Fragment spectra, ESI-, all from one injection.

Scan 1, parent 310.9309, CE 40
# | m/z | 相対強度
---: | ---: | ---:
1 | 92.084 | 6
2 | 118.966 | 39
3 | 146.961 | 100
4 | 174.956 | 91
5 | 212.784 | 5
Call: Likely inorganic or metal-containing ion. This scan alone may not settle the call. Retention time: 10.6 min.

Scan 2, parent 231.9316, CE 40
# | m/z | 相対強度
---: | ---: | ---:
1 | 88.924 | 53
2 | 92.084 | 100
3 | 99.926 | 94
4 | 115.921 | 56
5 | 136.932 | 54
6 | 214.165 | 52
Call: Likely inorganic or metal-containing ion. Retention time: 10.6 min.

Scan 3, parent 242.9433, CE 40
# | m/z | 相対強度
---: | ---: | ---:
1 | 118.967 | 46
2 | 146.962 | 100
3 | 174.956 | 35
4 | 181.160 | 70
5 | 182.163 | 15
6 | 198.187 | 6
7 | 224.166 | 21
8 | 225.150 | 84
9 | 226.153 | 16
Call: Likely inorganic or metal-containing ion. This scan alone may not settle the call. The spectrum may be mixed. Retention time: 10.6 min.

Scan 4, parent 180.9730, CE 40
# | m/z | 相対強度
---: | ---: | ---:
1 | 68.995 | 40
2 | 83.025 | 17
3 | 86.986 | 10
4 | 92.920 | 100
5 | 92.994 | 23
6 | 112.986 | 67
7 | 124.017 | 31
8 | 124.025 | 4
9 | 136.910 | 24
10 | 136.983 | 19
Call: Ion formula C3HF3NaO4-; adduct and structure open. This ion alone may not settle the call. Retention time: 10.6 min.

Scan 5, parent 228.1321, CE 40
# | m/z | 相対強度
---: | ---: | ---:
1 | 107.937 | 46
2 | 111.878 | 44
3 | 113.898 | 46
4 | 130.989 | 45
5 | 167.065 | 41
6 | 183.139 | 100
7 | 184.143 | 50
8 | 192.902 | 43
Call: Ion formula C12H19O4-; adduct and structure open. What was isolated is the M+1 isotope of that ion. Retention time: 10.6 min.

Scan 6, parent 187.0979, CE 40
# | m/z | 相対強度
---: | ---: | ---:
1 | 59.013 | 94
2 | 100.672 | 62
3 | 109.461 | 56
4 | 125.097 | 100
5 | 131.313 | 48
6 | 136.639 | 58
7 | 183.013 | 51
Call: Ion formula C9H15O4-; adduct and structure open. Much of the strong signal is not assigned to this ion. The spectrum may be mixed. Retention time: 10.6 min.

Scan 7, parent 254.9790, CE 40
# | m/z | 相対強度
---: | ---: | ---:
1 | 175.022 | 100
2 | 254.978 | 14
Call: Ion C10H7O4S2-, likely [M-H]- of C10H8O4S2; structure open. Retention time: 10.5 min.
Assigned peaks: m/z 175.022 C10H7OS- (SO3 lost); m/z 254.978 precursor

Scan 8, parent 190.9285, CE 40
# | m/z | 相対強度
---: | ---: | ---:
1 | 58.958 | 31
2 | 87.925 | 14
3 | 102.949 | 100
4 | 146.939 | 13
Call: Likely inorganic or metal-containing ion. Retention time: 10.6 min.

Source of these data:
Organism or sample type: Canis lupus familiaris
MS platform: Thermo Q Exactive Orbitrap
Material: serum
Run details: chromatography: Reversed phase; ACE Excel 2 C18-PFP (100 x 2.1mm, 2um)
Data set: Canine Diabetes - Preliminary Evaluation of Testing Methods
